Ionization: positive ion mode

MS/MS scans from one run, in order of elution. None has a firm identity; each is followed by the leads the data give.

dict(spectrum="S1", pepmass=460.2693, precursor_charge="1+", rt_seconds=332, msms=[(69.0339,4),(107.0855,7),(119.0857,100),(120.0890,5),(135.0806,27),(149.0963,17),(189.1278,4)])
By mass alone: 149.0963 C10H13O+, 119.0857 C9H11+, 107.0855 C8H11+. Tentative formulas, best first: C26H38NO6+, score 0.69. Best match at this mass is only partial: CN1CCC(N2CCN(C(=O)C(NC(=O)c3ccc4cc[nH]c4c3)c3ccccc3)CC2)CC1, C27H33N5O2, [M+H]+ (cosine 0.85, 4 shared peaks).

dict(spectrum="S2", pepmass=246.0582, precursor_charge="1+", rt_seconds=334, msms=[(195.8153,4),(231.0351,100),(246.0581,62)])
Tentative formulas, best first: C7H13NNaO7+, score 0.19. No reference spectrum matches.

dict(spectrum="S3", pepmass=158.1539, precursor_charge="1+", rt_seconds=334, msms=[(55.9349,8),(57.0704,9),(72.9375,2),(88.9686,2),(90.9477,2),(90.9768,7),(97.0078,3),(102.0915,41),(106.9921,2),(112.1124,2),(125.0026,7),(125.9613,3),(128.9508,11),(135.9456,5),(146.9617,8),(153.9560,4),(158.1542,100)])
Mass differences fit C4H8 to 102.0915. Ion C9H20NO+, likely [M+H]+ of C9H19NO; structure open. Estimated probability 0.89.
Chance of each structure for C9H19NO [M+H]+: 6% 3-methyl-N-(2-methylpropyl)butanamide, CC(C)CNC(=O)CC(C)C; 6% N-(2-methylpropyl)pentanamide, CCCCC(=O)NCC(C)C; 5% N,N-dibutylformamide, CCCCN(C=O)CCCC; 83% something else

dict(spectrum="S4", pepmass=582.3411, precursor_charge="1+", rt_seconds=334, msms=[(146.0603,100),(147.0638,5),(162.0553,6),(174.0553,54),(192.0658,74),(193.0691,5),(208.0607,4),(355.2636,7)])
Ion C34H48NO7+, likely [M+H]+ of C34H47NO7; structure open. Likely class: Steroids and steroid derivatives. This scan alone may not settle the call. Estimated probability 0.89.
Chance of each structure for C34H47NO7 [M+H]+: 13% CC(CCC(=O)O)C1CCC2C3C(O)CC4CC(OC(=O)CC5C(=O)Nc6ccccc65)CCC4(C)C3CC(O)C12C (in silico); 87% something else

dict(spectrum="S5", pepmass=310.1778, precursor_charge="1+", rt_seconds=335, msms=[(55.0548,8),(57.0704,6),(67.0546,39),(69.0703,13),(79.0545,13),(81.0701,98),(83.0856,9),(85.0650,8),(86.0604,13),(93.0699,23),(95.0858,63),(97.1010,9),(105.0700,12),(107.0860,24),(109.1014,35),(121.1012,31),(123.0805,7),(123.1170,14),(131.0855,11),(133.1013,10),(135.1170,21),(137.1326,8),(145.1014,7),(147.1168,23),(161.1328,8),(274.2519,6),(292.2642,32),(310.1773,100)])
By mass alone: 121.1012 C9H13+, 109.1014 C8H13+, 95.0858 C7H11+, 81.0701 C6H9+, 67.0546 C5H7+. Tentative formulas, best first: C13H29NO5P+, score 0.45. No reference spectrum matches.

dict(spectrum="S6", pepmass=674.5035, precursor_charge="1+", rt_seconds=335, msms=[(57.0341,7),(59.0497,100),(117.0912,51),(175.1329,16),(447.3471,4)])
[M+NH4]+ of C33H68O12, probably PPG (11), CC(O)COC(C)COC(C)COC(C)COC(C)COC(C)COC(C)COC(C)COC(C)COC(C)COC(C)CO. Likely class: Organooxygen compounds. Estimated probability 0.83.
Chance of each structure for C33H68O12 [M+NH4]+: 83% PPG (11), CC(O)COC(C)COC(C)COC(C)COC(C)COC(C)COC(C)COC(C)COC(C)COC(C)COC(C)CO; 17% something else

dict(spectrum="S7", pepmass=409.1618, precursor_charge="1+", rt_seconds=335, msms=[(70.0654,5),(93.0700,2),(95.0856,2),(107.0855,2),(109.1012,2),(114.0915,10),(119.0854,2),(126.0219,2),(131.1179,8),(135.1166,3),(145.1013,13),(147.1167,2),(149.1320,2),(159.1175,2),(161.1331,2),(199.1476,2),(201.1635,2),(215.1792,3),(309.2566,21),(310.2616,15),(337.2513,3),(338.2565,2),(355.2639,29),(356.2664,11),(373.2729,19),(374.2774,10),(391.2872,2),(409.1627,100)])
By mass alone: 145.1013 C11H13+, 135.1166 C10H15+, 114.0915 C6H12NO+, 93.0700 C7H9+, 70.0654 C4H8N+. Possible markers: 70.0654 (proline immonium). No formula scored well. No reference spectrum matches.

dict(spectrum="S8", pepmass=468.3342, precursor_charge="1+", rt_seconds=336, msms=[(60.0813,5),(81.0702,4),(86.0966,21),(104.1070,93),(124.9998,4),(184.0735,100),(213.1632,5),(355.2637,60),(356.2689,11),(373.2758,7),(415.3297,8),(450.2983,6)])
By mass alone: 104.1070 C5H14NO+, 86.0966 C5H12N+, 60.0813 C3H10N+. Possible markers: 104.1070 (choline). No formula scored well. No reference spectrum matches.

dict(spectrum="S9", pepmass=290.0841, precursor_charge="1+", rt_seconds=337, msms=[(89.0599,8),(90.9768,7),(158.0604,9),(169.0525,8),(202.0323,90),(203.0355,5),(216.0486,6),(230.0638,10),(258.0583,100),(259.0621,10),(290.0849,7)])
Mass differences fit CH4O to 258.0583, C2H4O2 to 230.0638. Ion C15H16NO3S+, likely [M+H]+ of C15H15NO3S; structure open. Estimated probability 0.81.

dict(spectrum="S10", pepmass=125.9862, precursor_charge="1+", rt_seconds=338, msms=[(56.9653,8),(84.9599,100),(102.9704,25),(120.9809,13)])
Reads as calcium adduct ion (CaC3H4NO2+). Estimated probability 0.65.

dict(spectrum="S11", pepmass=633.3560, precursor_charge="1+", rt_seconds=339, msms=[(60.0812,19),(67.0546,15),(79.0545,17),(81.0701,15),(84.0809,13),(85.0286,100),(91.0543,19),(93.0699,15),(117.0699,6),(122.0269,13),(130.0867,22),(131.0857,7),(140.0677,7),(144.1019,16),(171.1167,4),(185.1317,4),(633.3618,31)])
By mass alone: 130.0867 C6H12NO2+, 91.0543 C7H7+, 85.0286 C4H5O2+, 79.0545 C6H7+, 60.0812 C3H10N+. Possible markers: 91.0543 (benzyl or tropylium), 85.0286 (the acylcarnitine marker). No formula scored well. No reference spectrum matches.

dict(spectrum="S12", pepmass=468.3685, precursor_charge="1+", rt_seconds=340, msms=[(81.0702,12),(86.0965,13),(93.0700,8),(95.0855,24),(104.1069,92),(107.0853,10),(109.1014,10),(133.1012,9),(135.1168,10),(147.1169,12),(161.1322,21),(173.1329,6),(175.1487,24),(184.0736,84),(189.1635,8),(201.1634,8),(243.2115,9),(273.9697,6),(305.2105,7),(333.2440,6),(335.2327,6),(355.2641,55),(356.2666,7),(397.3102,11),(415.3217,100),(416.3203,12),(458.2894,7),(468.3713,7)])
By mass alone: 161.1322 C12H17+, 104.1069 C5H14NO+, 95.0855 C7H11+, 86.0965 C5H12N+, 81.0702 C6H9+. Possible markers: 104.1069 (choline). No formula scored well. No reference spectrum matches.

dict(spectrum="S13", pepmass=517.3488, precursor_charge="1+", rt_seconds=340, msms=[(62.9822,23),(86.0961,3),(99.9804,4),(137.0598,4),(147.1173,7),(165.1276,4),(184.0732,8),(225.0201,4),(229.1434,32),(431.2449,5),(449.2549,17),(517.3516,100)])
By mass alone: 147.1173 C11H15+, 86.0961 C5H12N+. No formula scored well. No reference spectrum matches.

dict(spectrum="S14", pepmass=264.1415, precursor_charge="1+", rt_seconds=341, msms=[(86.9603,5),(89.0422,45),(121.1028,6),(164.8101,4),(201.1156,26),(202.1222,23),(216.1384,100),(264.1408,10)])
Mass differences fit CH4S to 216.1384. Tentative composition C15H22NOS+. Estimated probability 0.68.

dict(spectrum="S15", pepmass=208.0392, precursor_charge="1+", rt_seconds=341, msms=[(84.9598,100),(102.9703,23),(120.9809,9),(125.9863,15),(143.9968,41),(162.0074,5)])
Reads as calcium adduct ion (CaC7H10N3O2+). Estimated probability 0.80.

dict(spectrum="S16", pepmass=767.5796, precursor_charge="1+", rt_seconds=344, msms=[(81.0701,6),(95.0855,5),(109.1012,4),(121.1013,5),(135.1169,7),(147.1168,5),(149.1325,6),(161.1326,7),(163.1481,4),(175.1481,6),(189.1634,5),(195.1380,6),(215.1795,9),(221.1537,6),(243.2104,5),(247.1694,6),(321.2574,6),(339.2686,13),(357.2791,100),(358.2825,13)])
[M+H]+ of C48H78O7; a weak lead is CC(CCC(=O)OC1CCC2(C)C(CCC3C2CC(O)C2(C)C(C(C)CCC(=O)O)CCC32)C1)C1CCC2C3CCC4CC(O)CCC4(C)C3CC(O)C12C or something close to it. Likely class: Steroids and steroid derivatives. Estimated probability 0.51.

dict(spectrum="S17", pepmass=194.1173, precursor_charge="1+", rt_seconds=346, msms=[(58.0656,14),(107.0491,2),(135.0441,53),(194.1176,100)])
Mass differences fit C3H9N to 135.0441. Tentatively (4-carboxyphenyl)methyl-trimethylazanium, C[N+](C)(C)Cc1ccc(C(=O)O)cc1 (C11H16NO2, [M]+). Estimated probability 0.58.
Chance of each structure for C11H16NO2 [M]+: 58% (4-carboxyphenyl)methyl-trimethylazanium, C[N+](C)(C)Cc1ccc(C(=O)O)cc1; 6% (3-carboxyphenyl)methyl-trimethylazanium, C[N+](C)(C)Cc1cccc(C(=O)O)c1; 36% something else

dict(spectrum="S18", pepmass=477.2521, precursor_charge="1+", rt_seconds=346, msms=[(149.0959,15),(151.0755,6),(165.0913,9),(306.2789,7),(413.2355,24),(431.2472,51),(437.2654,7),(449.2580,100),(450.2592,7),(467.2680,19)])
Mass differences fit CO to 449.2580, CH2O2 to 431.2472, CH2O2 + H2O to 413.2355. Tentative formulas, best first: C25H38N2O5P+, score 0.12. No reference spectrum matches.

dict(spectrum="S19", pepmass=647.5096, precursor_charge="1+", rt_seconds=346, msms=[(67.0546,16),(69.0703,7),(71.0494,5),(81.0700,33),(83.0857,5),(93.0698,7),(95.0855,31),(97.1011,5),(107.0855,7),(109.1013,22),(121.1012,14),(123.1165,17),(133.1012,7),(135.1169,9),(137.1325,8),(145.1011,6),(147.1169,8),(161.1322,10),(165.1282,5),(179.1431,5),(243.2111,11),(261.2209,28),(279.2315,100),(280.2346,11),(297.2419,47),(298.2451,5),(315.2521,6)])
By mass alone: 123.1165 C9H15+, 109.1013 C8H13+, 95.0855 C7H11+, 81.0700 C6H9+, 67.0546 C5H7+. Tentative formulas, best first: C36H71O9+, score 0.79. The first would be C36H70O9 as [M+H]+. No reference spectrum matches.
